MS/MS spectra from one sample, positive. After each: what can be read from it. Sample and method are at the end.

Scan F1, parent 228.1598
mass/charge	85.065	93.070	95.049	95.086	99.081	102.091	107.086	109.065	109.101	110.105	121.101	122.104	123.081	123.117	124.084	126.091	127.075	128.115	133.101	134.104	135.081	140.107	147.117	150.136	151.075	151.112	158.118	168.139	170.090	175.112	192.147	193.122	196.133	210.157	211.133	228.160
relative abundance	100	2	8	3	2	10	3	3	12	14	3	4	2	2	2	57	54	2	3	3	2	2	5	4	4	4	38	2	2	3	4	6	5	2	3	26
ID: C12H22NO3+; most likely C12H21NO3 as [M+H]+. No structure assigned. (p = 0.71). Retention 402 s.
Peaks: 85.065 C5H9O+ (C7H13NO2 lost); 95.049 C6H7O+ (C6H15NO2 lost); 102.091 C5H12NO+ (C7H10O2 lost); 109.101 C8H13+ (C4H9NO3 lost); 126.091 C7H12NO+ (C5H10O2 lost); 127.075 C7H11O2+ (C5H11NO lost); 147.117 C11H15+ (CH7NO3 lost); 151.075 C9H11O2+ (C3H11NO lost); 151.112 C10H15O+ (C2H7NO2 lost); 158.118 C8H16NO2+ (C4H6O lost); 193.122 C12H17O2+ (H2O + NH3 lost); 196.133 C11H18NO2+ (CH4O lost); 228.160 C12H22NO3+ (precursor)

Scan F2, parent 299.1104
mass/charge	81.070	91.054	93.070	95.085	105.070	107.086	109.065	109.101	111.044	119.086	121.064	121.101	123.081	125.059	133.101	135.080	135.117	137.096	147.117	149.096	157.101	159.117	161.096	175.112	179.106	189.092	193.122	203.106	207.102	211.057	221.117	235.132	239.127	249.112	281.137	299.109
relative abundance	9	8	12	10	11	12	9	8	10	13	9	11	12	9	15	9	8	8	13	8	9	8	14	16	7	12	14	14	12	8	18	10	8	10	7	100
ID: Ion formula C12H20NaO7+; adduct and structure open. Class: Carboxylic acids and derivatives. Another ion of the same compound would help confirm this. (p = 0.97). Retention 414 s.
Peaks: 81.070 C6H9+; 91.054 C7H7+; 93.070 C7H9+; 95.085 C7H11+; 105.070 C8H9+ (C4H11NaO7 lost); 107.086 C8H11+ (C4H9NaO7 lost); 109.065 C7H9O+ (C5H11NaO6 lost); 109.101 C8H13+ (C4H7NaO7 lost); 111.044 C6H7O2+ (C6H13NaO5 lost); 119.086 C9H11+ (C3H9NaO7 lost); 121.064 C8H9O+ (C4H11NaO6 lost); 121.101 C9H13+ (C3H7NaO7 lost); 123.081 C8H11O+ (C4H9NaO6 lost); 125.059 C7H9O2+ (C5H11NaO5 lost); 133.101 C10H13+ (C2H7NaO7 lost); 135.080 C9H11O+ (C3H9NaO6 lost); 135.117 C10H15+ (C2H5NaO7 lost); 137.096 C9H13O+ (C3H7NaO6 lost); 147.117 C11H15+ (CH5NaO7 lost); 149.096 C10H13O+ (C2H7NaO6 lost); 157.101 C12H13+ (H7NaO7 lost); 161.096 C11H13O+ (CH7NaO6 lost); 179.106 C11H15O2+ (CH5NaO5 lost); 207.102 C12H15O3+ (H5NaO4 lost); 299.109 C12H20NaO7+ (precursor)

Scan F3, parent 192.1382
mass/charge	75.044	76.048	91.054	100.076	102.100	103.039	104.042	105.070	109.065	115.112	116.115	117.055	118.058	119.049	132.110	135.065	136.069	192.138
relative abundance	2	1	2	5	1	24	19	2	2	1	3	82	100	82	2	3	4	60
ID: Ion formula C12H18NO+; adduct and structure open. Some main peaks are unassigned, so the spectrum may be mixed. Retention 415 s.

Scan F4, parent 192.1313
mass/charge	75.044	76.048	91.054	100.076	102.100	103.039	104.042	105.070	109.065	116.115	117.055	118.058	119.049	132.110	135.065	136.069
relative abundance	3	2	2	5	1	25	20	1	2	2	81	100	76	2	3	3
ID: Ion formula C9H19O4+; adduct and structure open. The selected precursor is its M+1 isotope peak. Retention 416 s.

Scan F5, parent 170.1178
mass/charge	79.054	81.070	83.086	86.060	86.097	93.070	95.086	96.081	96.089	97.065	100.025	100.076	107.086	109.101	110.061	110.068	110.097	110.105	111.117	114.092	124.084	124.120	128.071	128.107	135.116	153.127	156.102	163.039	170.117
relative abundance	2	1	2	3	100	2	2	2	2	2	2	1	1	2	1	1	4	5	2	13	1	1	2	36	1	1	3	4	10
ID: C9H16NO2+; most likely C9H15NO2 as [M+H]+. No structure assigned. (p = 0.75). Retention 419 s.
Peaks: 86.097 C5H12N+ (C4H4O2 lost); 114.092 C6H12NO+ (C3H4O lost); 128.107 C7H14NO+ (C2H2O lost); 170.117 C9H16NO2+ (precursor)

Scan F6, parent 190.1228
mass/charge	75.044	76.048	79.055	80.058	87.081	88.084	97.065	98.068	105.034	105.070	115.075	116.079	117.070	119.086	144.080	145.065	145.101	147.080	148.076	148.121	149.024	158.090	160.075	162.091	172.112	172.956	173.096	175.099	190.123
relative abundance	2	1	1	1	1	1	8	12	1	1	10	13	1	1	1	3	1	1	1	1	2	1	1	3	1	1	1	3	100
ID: Tentative composition C12H16NO+. Retention 431 s.

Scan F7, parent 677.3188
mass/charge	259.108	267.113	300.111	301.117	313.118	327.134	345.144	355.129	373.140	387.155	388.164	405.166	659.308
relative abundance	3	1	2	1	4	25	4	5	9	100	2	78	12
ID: Precursor loses H2O to 659.308. Candidate ion formulas, none certain: C36H45N4O9+ (score 0.36, explains 97%). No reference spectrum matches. Retention 436 s.

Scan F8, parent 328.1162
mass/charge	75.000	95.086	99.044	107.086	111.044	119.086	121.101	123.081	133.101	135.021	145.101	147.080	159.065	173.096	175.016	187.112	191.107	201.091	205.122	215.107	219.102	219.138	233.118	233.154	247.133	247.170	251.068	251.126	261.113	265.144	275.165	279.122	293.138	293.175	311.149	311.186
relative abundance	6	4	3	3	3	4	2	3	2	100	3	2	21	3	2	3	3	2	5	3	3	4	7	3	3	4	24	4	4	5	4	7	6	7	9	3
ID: Small ions: 159.065 C7H11O4+. Candidate ion formulas, none certain: C11H23NO8P+ (score 0.20, explains 61%). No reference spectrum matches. Retention 454 s.

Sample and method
Source given for the study: environmental samples
Mass spectrometer: Q Exactive
Preparation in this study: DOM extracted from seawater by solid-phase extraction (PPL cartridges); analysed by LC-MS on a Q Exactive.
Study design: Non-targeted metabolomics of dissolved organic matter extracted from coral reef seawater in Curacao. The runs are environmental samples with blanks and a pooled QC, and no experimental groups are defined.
Sample: method: Q Exactive LC-MS; material: coral reef seawater dissolved organic matter; setting: coral reef; extract: solid-phase extraction (PPL)
Study: DOM - Curacao Coral Reef
Keywords: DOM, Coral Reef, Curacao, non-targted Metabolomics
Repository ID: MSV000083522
